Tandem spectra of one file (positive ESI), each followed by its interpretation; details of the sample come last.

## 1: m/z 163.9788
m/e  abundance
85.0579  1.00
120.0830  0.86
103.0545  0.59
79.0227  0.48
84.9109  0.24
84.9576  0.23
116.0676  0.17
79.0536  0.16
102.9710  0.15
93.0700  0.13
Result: Not annotated. Retention 0.4 min.

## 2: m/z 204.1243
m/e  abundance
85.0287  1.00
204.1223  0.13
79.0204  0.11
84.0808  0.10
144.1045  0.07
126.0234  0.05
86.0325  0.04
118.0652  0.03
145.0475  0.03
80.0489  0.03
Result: The ion is C9H18NO4+. This scan alone may not settle the call. Confidence 0.98. Retention 0.4 min.
Annotated peaks: 84.0808 C5H10N+; 85.0287 C4H5O2+; 204.1223 C9H18NO4+ (precursor)

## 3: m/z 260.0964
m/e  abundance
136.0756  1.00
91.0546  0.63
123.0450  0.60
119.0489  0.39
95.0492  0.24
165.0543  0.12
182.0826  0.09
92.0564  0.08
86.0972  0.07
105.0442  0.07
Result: Candidate ion formulas, none certain: C11H18NO4S+, score 0.59. If right, neutral C11H17NO4S, [M+H]+. Assuming C11H18NO4S+: fragment formulas: 182.0826 C9H12NO3+, 165.0543 C9H9O3+, 136.0756 C8H10NO+, 123.0450 C7H7O2+, 119.0489 C8H7O+, 95.0492 C6H7O+, 91.0546 C7H7+, 86.0972 C5H12N+. Retention 0.5 min.

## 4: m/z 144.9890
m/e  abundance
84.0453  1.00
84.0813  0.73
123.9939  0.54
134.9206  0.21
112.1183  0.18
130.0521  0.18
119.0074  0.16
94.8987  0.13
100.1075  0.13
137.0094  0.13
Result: No annotation. Retention 0.7 min.

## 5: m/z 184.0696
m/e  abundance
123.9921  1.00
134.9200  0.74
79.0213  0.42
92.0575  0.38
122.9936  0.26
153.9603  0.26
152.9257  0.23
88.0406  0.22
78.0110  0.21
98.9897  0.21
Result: Small ions: 88.0406 C3H6NO2+. Retention 0.8 min.

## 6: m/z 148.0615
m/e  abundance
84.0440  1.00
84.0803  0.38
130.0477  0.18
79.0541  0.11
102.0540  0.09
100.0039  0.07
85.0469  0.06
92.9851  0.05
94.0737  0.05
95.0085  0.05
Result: glutamic acid, NC(CCC(=O)O)C(=O)O; C5H9NO4, [M+H]+. No standard was run. Class: Carboxylic acids and derivatives. This scan alone may not settle the call. Confidence 0.90. Retention 0.9 min.
Annotated peaks: 84.0440 C4H6NO+ (CH2O2 + H2O lost); 100.0039 C3H2NO3+ (C2H8O lost); 102.0540 C4H8NO2+ (CH2O2 lost)
Structure candidates for C5H9NO4 [M+H]+, most likely first: glutamic acid, NC(CCC(=O)O)C(=O)O (90%); other (10%)

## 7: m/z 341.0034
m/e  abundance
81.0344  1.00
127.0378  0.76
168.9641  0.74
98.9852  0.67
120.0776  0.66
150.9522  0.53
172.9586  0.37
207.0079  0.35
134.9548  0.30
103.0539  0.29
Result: Small ions: 103.0539 C8H7+, 81.0344 C5H5O+. Retention 1.0 min.

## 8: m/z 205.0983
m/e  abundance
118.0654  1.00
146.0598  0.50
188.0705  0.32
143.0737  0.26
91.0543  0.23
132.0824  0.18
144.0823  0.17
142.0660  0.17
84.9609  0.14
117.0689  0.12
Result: Likely Tryptophan, NC(Cc1c[nH]c2ccccc12)C(=O)O (C11H12N2O2, [M+H]+). Class: Indoles and derivatives. Confidence 0.81. Retention 1.1 min.
Annotated peaks: 91.0543 C7H7+; 117.0689 C9H9+ (C2H4N2O2 lost); 118.0654 C8H8N+ (C3H5NO2 lost); 142.0660 C10H8N+ (CH5NO2 lost); 143.0737 C10H9N+•; 146.0598 C9H8NO+ (C2H5NO lost); 188.0705 C11H10NO2+ (NH3 lost)
Structure candidates for C11H12N2O2 [M+H]+, most likely first: Tryptophan, NC(Cc1c[nH]c2ccccc12)C(=O)O (81%); other (19%)

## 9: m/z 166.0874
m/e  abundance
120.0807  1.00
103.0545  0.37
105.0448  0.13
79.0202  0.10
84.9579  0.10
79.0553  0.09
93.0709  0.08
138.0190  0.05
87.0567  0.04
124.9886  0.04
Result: C9H12NO2+; most likely C9H11NO2 as [M+H]+. No structure assigned. This scan alone may not settle the call. Confidence 0.83. Retention 1.3 min.
Annotated peaks: 79.0553 C6H7+ (C3H5NO2 lost); 93.0709 C7H9+ (C2H3NO2 lost); 103.0545 C8H7+ (CH5NO2 lost); 120.0807 C8H10N+ (CH2O2 lost)
Structure candidates for C9H11NO2 [M+H]+, most likely first: Phenylalanine, NC(Cc1ccccc1)C(=O)O (10%); other (90%)

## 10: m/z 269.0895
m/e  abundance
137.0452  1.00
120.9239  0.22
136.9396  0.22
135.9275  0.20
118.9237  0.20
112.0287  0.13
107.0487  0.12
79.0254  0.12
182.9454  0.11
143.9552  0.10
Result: C10H13N4O5+; most likely C10H12N4O5 as [M+H]+. No structure assigned. Confidence 0.81. Retention 1.5 min.
Annotated peaks: 107.0487 C7H7O+
Structure candidates for C10H12N4O5 [M+H]+, most likely first: Inosine, O=c1nc[nH]c2c1ncn2C1OC(CO)C(O)C1O (18%); Allopurinol riboside, OCC1OC(n2ncc3c(O)ncnc32)C(O)C1O (7%); O=C1N=CN=C2C1C=NN2C1OC(CO)C(O)C1O (4%); other (71%)

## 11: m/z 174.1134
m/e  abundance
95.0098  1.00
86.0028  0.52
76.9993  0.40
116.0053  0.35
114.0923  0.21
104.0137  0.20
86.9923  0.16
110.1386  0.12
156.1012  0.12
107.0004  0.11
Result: Losses from the precursor: H2O to 156.1012, C2H4O2 to 114.0923. Small ions: 114.0923 C6H12NO+. Retention 1.5 min.

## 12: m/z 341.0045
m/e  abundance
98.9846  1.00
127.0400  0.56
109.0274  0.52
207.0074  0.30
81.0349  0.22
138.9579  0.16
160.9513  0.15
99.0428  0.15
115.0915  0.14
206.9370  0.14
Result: The ion is C6H15O12P2+. Retention 1.6 min.

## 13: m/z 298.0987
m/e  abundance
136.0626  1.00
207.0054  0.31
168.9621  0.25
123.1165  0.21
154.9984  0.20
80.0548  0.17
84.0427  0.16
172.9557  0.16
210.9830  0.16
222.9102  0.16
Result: Best ion formula, uncertain: C11H16N5O3S+. Retention 1.9 min.

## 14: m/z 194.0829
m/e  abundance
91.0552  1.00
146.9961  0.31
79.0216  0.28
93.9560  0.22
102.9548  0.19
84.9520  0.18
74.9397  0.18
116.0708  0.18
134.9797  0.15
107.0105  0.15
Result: C10H12NO3+; most likely C10H11NO3 as [M+H]+. No structure assigned. Much of the strong signal is not assigned to this ion. Retention 1.9 min.

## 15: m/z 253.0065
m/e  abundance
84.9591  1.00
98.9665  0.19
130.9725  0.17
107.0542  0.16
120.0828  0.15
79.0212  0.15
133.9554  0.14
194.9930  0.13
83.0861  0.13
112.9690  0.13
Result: No confident match or formula. Retention 2.2 min.

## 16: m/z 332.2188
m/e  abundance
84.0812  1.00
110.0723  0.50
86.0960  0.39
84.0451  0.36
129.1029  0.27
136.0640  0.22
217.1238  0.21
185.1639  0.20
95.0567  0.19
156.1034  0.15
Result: Best ion formula, uncertain: C15H30N3O5+. The call may need more than this one scan. Confidence 0.55. Retention 2.3 min.
Annotated peaks: 84.0451 C4H6NO+; 84.0812 C5H10N+; 86.0960 C5H12N+; 110.0723 C5H8N3+; 129.1029 C6H13N2O+; 136.0640 C7H8N2O+•; 185.1639 C10H21N2O+; 217.1238 C14H17O2+

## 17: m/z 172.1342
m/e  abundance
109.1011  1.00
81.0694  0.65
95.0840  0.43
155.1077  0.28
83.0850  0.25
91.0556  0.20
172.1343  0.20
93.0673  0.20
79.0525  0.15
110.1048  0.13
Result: C9H18NO2+; most likely C9H14O2 as [M+NH4]+. No structure assigned. This scan alone may not settle the call. Confidence 0.89. Retention 2.5 min.
Annotated peaks: 81.0694 C6H9+ (C3H9NO2 lost); 83.0850 C6H11+ (C3H7NO2 lost); 109.1011 C8H13+ (CH5NO2 lost); 155.1077 C9H15O2+ (NH3 lost); 172.1343 C9H18NO2+ (precursor)

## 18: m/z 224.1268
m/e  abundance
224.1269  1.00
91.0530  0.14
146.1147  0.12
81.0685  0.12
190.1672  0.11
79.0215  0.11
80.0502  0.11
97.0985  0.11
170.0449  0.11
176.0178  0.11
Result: Best ion formula, uncertain: C10H19NNaO3+. Another ion of the same compound would help confirm this. Retention 2.5 min.

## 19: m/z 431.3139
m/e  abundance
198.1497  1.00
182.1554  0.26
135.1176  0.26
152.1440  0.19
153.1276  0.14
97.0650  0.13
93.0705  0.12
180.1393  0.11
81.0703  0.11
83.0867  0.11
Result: Best ion formula, uncertain: C22H43N2O6+. Confidence 0.87. Retention 2.6 min.
Annotated peaks: 81.0703 C6H9+; 83.0867 C6H11+; 93.0705 C7H9+; 97.0650 C6H9O+; 135.1176 C10H15+; 152.1440 C10H18N+; 153.1276 C10H17O+; 180.1393 C11H18NO+; 182.1554 C11H20NO+; 198.1497 C11H20NO2+

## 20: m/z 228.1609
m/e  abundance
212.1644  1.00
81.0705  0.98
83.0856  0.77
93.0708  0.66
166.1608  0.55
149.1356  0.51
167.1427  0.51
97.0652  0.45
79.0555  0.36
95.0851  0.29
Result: Best ion formula, uncertain: C12H22NO3+. This scan alone may not settle the call. Confidence 0.82. Retention 2.7 min.
Annotated peaks: 79.0555 C6H7+; 81.0705 C6H9+; 83.0856 C6H11+; 93.0708 C7H9+; 95.0851 C7H11+; 97.0652 C6H9O+; 167.1427 C11H19O+ (CH3NO2 lost)

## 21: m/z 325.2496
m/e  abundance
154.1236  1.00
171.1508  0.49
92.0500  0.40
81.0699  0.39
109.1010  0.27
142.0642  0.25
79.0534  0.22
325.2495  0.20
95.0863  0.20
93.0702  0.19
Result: Best ion formula, uncertain: C18H33N2O3+. This scan alone may not settle the call. Confidence 0.76. Retention 2.8 min.
Annotated peaks: 79.0534 C6H7+; 81.0699 C6H9+; 92.0500 C6H6N+; 93.0702 C7H9+; 95.0863 C7H11+; 109.1010 C8H13+; 142.0642 C10H8N+; 154.1236 C9H16NO+; 325.2495 C18H33N2O3+ (precursor)

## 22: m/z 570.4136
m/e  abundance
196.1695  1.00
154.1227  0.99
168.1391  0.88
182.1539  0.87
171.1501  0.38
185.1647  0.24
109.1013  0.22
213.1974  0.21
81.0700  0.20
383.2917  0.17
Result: Small ions: 171.1501 C9H19N2O+, 109.1013 C8H13+, 81.0700 C6H9+. Retention 2.9 min.

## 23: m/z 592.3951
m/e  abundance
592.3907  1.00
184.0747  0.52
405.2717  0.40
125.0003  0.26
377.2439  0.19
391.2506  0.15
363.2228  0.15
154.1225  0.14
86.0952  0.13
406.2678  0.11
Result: Unknown. Retention 2.9 min.

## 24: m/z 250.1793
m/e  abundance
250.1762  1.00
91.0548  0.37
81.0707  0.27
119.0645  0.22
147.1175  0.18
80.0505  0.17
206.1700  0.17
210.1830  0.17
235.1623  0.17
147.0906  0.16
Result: Small ions: 147.1175 C11H15+, 91.0548 C7H7+, 81.0707 C6H9+, 80.0505 C5H6N+. Retention 3.1 min.

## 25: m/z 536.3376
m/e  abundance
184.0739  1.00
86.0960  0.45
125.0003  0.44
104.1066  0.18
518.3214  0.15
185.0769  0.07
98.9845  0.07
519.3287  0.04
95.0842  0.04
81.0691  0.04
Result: C26H51NO8P+; most likely C26H50NO8P as [M+H]+. No structure assigned. Class: Glycerophospholipids. Confidence 0.98. Retention 3.1 min.
Annotated peaks: 86.0960 C5H12N+; 98.9845 H4O4P+; 104.1066 C5H14NO+; 125.0003 C2H6O4P+; 184.0739 C5H15NO4P+; 518.3214 C26H49NO7P+ (H2O lost)

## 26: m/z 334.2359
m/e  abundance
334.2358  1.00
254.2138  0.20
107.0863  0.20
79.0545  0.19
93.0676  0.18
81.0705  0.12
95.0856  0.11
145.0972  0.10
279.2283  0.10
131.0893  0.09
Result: Small ions: 107.0863 C8H11+, 95.0856 C7H11+, 81.0705 C6H9+, 79.0545 C6H7+. Retention 3.1 min.

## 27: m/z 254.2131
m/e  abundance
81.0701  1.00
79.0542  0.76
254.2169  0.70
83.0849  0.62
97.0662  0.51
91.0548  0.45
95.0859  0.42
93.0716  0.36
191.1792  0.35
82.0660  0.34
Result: Candidate ion formulas, none certain: C15H28NO2+, score 0.66. If right, neutral C15H27NO2, [M+H]+. Assuming C15H28NO2+: assigned ions: 191.1792 C14H23+, 95.0859 C7H11+, 91.0548 C7H7+, 83.0849 C6H11+, 82.0660 C5H8N+, 81.0701 C6H9+, 79.0542 C6H7+. Retention 3.2 min.

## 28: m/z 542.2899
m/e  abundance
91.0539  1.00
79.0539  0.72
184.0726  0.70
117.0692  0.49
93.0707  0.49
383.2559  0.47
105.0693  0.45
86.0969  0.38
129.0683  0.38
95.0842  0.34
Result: Best ion formula, uncertain: C27H45NO8P+. Confidence 0.53. Retention 3.2 min.
Annotated peaks: 79.0539 C6H7+; 86.0969 C5H12N+; 91.0539 C7H7+; 93.0707 C7H9+; 105.0693 C8H9+; 117.0692 C9H9+; 184.0726 C5H15NO4P+

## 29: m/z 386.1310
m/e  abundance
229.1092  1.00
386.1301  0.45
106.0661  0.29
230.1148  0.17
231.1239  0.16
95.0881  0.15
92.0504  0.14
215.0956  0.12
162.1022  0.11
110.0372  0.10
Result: C18H20N5O3S+; most likely C18H19N5O3S as [M+H]+. No structure assigned. Confidence 0.85. Retention 3.2 min.
Annotated peaks: 92.0504 C6H6N+; 106.0661 C7H8N+; 162.1022 C9H12N3+; 215.0956 C8H15N4OS+; 229.1092 C12H13N4O+; 231.1239 C12H15N4O+; 386.1301 C18H20N5O3S+ (precursor)
Structure candidates for C18H19N5O3S [M+H]+, most likely first: Nc1ccc(S(=O)(=O)Nc2nc3ccccc3nc2N2CCOCC2)cc1 (10%); COc1ccc(C)c(Nc2nccnc2NS(=O)(=O)c2cccc(N)c2)c1 (5%); other (85%)

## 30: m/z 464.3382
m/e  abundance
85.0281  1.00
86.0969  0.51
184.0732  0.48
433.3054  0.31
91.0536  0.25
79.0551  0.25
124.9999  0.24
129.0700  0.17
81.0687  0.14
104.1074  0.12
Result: Small ions: 129.0700 C10H9+, 104.1074 C5H14NO+, 86.0969 C5H12N+, 85.0281 C4H5O2+, 79.0551 C6H7+. Retention 3.3 min.

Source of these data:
Sample origin: Mus musculus
Mass spectrometer: maXis
Run details: material: footpad tissue
Title: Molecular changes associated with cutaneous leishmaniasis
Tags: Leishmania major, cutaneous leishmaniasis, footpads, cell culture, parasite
